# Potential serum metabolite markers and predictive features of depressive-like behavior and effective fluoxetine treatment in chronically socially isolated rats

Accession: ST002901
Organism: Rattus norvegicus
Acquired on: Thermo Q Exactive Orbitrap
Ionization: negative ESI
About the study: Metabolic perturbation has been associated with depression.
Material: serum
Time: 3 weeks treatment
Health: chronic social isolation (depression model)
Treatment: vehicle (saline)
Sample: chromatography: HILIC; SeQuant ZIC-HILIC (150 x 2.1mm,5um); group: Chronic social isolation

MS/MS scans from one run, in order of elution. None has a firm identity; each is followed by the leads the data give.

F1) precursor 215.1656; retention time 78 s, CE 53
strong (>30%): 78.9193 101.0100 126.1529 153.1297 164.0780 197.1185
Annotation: Ion formula probably C12H23O3-. This scan alone may not settle the call. Some main peaks are unassigned, so the spectrum may be mixed. The spectrum may be mixed.

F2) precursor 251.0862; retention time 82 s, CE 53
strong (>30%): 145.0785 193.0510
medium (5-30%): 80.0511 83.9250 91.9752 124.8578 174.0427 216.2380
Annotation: Unknown.

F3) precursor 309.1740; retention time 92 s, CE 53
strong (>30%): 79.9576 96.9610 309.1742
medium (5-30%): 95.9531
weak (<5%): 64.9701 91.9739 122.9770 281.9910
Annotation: Likely formula C14H30O5S ([M-H]-, ion C14H29O5S-). Class: Organic sulfuric acids and derivatives. Estimated probability 0.98.
Ranked candidates for C14H30O5S [M-H]-: 30% C12-ae1s (tentative), CCCCCCCCCCCCOCCOS(=O)(=O)O; 70% other
Fragment ions: 96.9610: HO4S-; 309.1742: C14H29O5S- (precursor)

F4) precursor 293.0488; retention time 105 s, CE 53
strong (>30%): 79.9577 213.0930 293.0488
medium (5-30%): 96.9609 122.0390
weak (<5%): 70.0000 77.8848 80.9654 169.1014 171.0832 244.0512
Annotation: Mass differences fit SO3 to 213.0930. Ranked ion formulas (unconfirmed): C14H13O5S- 0.13.

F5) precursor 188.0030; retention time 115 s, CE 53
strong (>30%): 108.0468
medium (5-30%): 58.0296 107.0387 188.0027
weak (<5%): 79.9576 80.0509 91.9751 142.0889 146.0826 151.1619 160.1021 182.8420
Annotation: Mass differences fit SO3 to 108.0468.

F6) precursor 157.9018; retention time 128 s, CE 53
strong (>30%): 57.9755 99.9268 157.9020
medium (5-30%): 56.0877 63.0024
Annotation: Reads as inorganic or metal-containing ion. Estimated probability 0.65.

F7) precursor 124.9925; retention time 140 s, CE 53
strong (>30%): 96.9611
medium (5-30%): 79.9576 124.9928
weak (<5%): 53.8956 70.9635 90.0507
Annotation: Reads as inorganic or metal-containing ion. Estimated probability 0.65.

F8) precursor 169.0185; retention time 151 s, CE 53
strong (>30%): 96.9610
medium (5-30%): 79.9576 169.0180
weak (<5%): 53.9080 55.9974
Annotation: Ion formula probably C4H11O3P2-. Estimated probability 0.68.

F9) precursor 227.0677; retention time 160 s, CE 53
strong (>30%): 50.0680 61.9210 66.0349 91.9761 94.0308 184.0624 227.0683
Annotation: Tentatively deoxyuridine, O=c1ccn(C2CC(O)C(CO)O2)c(=O)[nH]1 or a related isomer (C9H12N2O5, [M-H]-). Estimated probability 0.66.
Ranked candidates for C9H12N2O5 [M-H]-: 26% deoxyuridine, O=c1ccn(C2CC(O)C(CO)O2)c(=O)[nH]1; 4% O=c1ccn(C2COC(CO)C2O)c(=O)[nH]1; 70% other
Fragment ions: 66.0349: C4H4N-; 94.0308: C5H4NO-; 184.0624: C8H10NO4- (loss of HNCO); 227.0683: C9H11N2O5- (precursor)

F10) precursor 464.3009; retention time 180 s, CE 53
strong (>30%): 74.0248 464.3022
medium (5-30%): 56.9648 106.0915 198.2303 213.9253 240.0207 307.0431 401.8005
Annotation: Ion formula probably C26H42NO6-. Class: Steroids and steroid derivatives. Estimated probability 0.83.
Ranked candidates for C26H43NO6 [M-H]-: 16% CC(CCC(=O)NCC(=O)O)C1CCC2C3CC(O)C4CC(O)CCC4(C)C3CC(O)C12C; 6% glycohyocholic acid, CC(CCC(=O)NCC(=O)O)C1CCC2C3C(O)C(O)C4CC(O)CCC4(C)C3CCC12C; 5% CC(CCC(=O)NCC(=O)O)C1CCC2C3(O)CCC4CC(O)CCC4(C)C3CC(O)C12C; 73% other
Fragment ions: 74.0248: C2H4NO2-; 464.3022: C26H42NO6- (precursor)

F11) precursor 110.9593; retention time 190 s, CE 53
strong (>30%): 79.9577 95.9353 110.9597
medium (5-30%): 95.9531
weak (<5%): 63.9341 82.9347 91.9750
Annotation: Reads as inorganic or metal-containing ion. Estimated probability 0.80. The spectrum may be mixed.

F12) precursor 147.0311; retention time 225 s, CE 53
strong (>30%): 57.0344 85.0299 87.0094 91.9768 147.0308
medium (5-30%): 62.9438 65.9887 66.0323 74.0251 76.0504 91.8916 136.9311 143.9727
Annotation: Mass differences fit C2H4O2 to 87.0094.

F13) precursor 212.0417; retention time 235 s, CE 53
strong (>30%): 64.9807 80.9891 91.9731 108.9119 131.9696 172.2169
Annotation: Reads as inorganic or metal-containing ion. Estimated probability 0.65.

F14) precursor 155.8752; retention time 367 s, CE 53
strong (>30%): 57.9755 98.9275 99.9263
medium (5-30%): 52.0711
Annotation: Reads as inorganic or metal-containing ion. Estimated probability 0.65.

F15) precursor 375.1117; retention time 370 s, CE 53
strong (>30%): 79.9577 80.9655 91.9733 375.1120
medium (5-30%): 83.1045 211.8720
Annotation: Ranked ion formulas (unconfirmed): C16H23O8S- 0.16.
